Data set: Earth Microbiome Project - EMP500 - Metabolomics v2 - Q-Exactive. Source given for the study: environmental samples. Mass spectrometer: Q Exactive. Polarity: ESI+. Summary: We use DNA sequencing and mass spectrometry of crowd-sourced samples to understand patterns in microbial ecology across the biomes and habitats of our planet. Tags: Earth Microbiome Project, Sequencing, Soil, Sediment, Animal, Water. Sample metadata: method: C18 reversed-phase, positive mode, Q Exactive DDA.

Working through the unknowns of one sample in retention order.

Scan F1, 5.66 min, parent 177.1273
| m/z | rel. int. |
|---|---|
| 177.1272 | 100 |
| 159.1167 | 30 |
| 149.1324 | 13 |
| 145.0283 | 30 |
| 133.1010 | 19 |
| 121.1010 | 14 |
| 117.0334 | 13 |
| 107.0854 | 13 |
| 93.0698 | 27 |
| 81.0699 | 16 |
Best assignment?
Mass differences fit H2O to 159.1167, CO to 149.1324. Ion formula C12H17O+; adduct and structure open.

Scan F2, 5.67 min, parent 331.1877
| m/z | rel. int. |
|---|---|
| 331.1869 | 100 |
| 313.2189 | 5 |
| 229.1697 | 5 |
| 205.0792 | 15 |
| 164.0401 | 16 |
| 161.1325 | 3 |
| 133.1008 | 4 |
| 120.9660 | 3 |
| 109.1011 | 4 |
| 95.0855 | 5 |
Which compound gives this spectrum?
Tentative composition C18H28NaO4+. A better scan would help confirm this.

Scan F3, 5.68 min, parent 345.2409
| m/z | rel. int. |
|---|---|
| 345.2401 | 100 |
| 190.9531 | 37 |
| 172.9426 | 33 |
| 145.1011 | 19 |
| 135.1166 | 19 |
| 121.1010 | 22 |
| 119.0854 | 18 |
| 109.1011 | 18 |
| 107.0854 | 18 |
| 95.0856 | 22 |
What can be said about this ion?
Main product ions: 121.1010 C9H13+, 95.0856 C7H11+. Tentative composition C20H34NaO3+.

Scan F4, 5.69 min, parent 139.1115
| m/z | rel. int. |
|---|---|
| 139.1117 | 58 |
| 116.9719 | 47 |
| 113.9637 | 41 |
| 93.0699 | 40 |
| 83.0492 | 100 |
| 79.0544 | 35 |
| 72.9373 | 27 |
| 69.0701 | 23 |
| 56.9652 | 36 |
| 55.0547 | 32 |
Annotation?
Mass differences fit C2H6O to 93.0699, C4H8 to 83.0492. C9H15O+; most likely C9H14O as [M+H]+. No structure assigned.
Ranked candidates for C9H14O [M+H]+: 0.30 2,4-Nonadienal, CCCCC=CC=CC=O; 0.03 7-methylocta-2,4-dienal, CC(C)CC=CC=CC=O; 0.67 something else

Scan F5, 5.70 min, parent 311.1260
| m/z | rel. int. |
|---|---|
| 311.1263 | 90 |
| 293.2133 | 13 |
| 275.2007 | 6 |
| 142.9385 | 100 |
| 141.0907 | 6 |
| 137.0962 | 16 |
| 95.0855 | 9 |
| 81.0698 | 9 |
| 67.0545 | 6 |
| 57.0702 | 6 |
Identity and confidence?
Low-mass fragments fit 141.0907 C8H13O2+, 137.0962 C9H13O+, 95.0855 C7H11+, 81.0698 C6H9+, 67.0545 C5H7+, 57.0702 C4H9+.

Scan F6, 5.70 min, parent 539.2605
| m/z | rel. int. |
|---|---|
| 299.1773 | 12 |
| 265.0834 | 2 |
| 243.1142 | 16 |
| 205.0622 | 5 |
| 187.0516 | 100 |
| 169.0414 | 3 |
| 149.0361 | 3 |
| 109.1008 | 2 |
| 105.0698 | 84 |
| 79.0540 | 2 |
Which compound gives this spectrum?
Low-mass fragments fit 105.0698 C8H9+. Candidate ion formulas, none certain: C24H44O11P+ (89% of fragment height); C29H40NaO8+ (85% of fragment height).

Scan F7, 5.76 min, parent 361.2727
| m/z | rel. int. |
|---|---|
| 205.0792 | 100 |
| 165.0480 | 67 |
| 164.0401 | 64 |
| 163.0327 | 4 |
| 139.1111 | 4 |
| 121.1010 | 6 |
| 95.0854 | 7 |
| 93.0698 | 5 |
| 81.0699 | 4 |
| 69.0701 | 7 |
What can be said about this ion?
Ion formula C23H37O3+; adduct and structure open. A better scan would help confirm this. Much of the strong signal is not assigned to this ion.

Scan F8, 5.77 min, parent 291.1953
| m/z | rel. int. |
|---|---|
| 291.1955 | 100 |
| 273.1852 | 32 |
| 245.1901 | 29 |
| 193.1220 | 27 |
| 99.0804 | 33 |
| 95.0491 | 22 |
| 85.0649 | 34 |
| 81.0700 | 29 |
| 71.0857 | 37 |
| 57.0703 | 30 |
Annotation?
Mass differences fit H2O to 273.1852, CH2O2 to 245.1901. A weak lead: FA 18:4;O2, C18H28O4, [M+H-H2O]+.

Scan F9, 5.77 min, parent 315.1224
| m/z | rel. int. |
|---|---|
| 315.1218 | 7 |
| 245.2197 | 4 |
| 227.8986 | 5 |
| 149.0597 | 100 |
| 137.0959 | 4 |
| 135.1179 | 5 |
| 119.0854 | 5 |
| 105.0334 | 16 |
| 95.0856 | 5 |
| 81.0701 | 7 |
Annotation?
Likely Diethylene glycol dibenzoate, O=C(OCCOCCOC(=O)c1ccccc1)c1ccccc1 (C18H18O5, [M+H]+).
Ranked candidates for C18H18O5 [M+H]+: 0.81 Diethylene glycol dibenzoate, O=C(OCCOCCOC(=O)c1ccccc1)c1ccccc1; 0.19 something else

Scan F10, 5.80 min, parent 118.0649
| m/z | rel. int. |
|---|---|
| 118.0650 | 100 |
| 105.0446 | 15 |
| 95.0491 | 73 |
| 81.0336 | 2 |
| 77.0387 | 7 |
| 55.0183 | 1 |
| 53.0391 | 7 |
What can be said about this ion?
Tentative composition C8H8N+.

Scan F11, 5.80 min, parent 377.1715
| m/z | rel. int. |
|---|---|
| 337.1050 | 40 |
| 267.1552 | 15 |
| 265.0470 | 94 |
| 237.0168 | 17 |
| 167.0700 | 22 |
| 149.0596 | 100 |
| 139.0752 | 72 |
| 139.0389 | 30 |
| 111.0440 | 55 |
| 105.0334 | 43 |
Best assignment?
Low-mass fragments fit 139.0752 C8H11O2+, 139.0389 C7H7O3+, 111.0440 C6H7O2+. Candidate ion formulas, none certain: C17H30O7P+ (75% of fragment height).

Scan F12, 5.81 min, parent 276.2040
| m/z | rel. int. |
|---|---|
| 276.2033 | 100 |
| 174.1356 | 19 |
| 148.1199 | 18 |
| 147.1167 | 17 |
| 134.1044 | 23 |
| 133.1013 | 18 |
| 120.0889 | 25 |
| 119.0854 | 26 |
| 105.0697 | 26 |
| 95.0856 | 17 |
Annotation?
Ion formula C18H27O2+; adduct and structure open. Class: Fatty Acyls. The selected precursor is its M+1 isotope peak.

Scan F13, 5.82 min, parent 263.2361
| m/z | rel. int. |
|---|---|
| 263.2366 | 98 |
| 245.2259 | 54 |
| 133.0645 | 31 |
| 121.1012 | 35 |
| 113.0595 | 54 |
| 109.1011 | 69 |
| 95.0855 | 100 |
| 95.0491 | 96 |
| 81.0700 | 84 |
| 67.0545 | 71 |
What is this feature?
Mass differences fit H2O to 245.2259. Fragment formulas: 245.2259 C18H29+, 109.1011 C8H13+, 95.0855 C7H11+, 95.0491 C6H7O+, 81.0700 C6H9+, 67.0545 C5H7+. Ion formula C18H31O+; adduct and structure open.

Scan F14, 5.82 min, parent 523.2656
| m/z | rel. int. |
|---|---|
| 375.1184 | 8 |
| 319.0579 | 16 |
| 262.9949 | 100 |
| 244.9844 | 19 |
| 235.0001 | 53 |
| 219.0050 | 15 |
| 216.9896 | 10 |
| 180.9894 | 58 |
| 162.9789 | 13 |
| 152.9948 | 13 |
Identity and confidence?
Tentative composition C24H44O10P+.
Ranked candidates for C24H43O10P [M+H]+: 0.22 CCCCOC(=O)CC(C(=O)OCCCC)P(=O)(O)C(CC(=O)OCCCC)C(=O)OCCCC (in silico); 0.78 something else

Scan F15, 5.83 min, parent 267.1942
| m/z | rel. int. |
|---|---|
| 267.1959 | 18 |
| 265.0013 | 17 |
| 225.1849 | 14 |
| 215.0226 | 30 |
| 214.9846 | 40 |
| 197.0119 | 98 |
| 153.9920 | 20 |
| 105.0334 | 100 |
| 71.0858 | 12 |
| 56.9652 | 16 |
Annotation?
Tentative composition C16H27O3+. A better scan would help confirm this. Much of the strong signal is not assigned to this ion.
